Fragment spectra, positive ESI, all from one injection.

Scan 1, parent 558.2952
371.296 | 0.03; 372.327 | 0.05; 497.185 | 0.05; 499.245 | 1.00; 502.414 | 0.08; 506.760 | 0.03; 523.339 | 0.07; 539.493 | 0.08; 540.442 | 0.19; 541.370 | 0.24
A weak lead: LPC 18:2, C26H50NO7P, [M+K]+. Another ion of the same compound would help confirm this. Confidence 0.61. RT 7.0 min.

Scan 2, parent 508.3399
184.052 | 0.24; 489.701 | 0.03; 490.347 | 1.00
Best ion formula, uncertain: C25H51NO7P+. A better scan would help confirm this. Some main peaks are unassigned, so the spectrum may be mixed. RT 7.2 min.

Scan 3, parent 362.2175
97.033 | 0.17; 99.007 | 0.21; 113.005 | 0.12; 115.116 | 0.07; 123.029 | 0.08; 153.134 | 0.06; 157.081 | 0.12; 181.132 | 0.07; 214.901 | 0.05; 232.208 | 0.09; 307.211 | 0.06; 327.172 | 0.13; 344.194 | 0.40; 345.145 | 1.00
Composition C17H32NO7+; not identified further. A better scan would help confirm this. RT 7.2 min.

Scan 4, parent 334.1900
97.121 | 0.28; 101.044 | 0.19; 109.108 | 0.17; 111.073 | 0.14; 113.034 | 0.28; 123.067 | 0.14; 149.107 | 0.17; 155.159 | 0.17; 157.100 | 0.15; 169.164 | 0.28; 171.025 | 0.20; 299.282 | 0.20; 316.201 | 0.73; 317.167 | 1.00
Fragments with one fitting formula: 157.100 C12H13+, 149.107 C9H13N2+. RT 7.2 min.

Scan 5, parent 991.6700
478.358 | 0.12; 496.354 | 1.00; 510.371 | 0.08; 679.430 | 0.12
Assigned ions: 679.430 C31H69O11P2+, 496.354 C28H51NO4P+. Best ion formula, uncertain: C48H101N2O14P2+. Confidence 0.65. RT 7.3 min.

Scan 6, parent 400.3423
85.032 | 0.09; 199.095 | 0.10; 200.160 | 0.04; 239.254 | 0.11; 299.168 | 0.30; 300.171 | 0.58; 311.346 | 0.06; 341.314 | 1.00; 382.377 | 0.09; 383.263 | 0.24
Best ion formula, uncertain: C23H46NO4+. RT 7.4 min.

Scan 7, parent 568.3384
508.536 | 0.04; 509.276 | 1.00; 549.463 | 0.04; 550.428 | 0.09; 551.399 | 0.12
Best ion formula, uncertain: C28H52NNaO7P+. Another ion of the same compound would help confirm this. Some main peaks are unassigned, so the spectrum may be mixed. RT 7.4 min.

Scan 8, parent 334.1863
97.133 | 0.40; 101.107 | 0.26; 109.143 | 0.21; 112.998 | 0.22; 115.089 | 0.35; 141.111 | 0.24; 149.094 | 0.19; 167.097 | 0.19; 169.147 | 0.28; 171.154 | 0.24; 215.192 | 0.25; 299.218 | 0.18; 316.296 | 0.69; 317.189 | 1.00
Composition C15H28NO7+; not identified further. A better scan would help confirm this. RT 7.4 min.

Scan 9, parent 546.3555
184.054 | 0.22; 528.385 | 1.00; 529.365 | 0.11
Composition C28H53NO7P+; not identified further. A better scan would help confirm this. Some main peaks are unassigned, so the spectrum may be mixed. RT 7.4 min.

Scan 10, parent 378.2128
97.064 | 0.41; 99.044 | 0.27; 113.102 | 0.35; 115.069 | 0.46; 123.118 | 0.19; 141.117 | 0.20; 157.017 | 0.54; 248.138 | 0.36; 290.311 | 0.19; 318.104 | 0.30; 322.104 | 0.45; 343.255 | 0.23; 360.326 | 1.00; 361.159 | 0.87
No confident match or formula. RT 7.4 min.

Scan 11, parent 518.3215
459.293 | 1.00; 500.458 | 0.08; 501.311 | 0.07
Best ion formula, uncertain: C24H50NNaO7P+. A better scan would help confirm this. Some main peaks are unassigned, so the spectrum may be mixed. RT 7.5 min.

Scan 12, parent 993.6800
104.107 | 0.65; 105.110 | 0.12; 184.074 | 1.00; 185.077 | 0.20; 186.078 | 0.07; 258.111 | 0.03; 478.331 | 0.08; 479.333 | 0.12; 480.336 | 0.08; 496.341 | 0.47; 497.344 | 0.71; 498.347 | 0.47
Best ion formula, uncertain: C48H101N2O14P2+. The selected precursor is its M+2 isotope peak. Confidence 0.64. RT 7.6 min.

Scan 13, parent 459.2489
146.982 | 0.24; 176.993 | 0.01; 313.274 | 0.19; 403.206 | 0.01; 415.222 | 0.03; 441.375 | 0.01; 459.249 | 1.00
Peaks explained: 313.274 C19H37O3+, 146.982 C2H5NaO4P+. [M+Na]+ of C21H41O7P; a weak lead is C=COP(=O)(O)OCC(O)COC(=O)CCCCCCCCCCCCCCC or something close to it. Likely class: Glycerophospholipids. Confidence 0.51. RT 7.7 min.
Candidates for C21H41O7P [M+Na]+, with the chance of each: C=COP(=O)(O)OCC(O)COC(=O)CCCCCCCCCCCCCCC, p=0.25; CCCCCCCCCCCCCCCC(=O)OCC(O)COP1(=O)OCCO1 (in silico), p=0.10; none of these, p=0.65

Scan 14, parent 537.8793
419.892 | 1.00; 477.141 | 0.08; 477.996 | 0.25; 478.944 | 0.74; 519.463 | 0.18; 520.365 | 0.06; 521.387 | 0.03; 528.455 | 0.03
Likely inorganic or metal-containing ion. A better scan would help confirm this. Confidence 0.78. RT 7.8 min.

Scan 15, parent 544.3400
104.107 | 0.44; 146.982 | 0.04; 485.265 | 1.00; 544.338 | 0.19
Likely the lipid LPC 18:1 (C26H52NO7P, [M+Na]+). Another ion of the same compound would help confirm this. Confidence 0.83. RT 7.8 min.

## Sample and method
Sample origin: Homo sapiens
MS platform: LTQ Velos ETD
Study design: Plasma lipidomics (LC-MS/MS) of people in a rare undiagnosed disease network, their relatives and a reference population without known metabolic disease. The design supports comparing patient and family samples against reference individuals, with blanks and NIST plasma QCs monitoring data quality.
Method: LC-MS/MS lipidomics positive mode
Material: blood plasma
Clinical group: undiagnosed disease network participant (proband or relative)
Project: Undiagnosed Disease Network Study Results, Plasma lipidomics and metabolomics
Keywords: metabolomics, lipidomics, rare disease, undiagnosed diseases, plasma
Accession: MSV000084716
